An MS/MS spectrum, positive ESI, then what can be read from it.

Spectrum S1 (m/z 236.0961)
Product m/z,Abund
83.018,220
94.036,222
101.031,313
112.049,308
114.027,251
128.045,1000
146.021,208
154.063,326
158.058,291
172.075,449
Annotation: No confident formula. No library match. Retention time: 21 s.

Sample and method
Species named by the depositors: Several mushrooms species
Mass spectrometer: impact HD
Study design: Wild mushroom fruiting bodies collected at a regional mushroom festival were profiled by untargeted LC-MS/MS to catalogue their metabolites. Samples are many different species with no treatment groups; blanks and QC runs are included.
Material: mushroom fruiting body tissue
Setting: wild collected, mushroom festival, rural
Extract: methanol
Study: Mount Pisgah Mushrooms 2019 Samples
Repository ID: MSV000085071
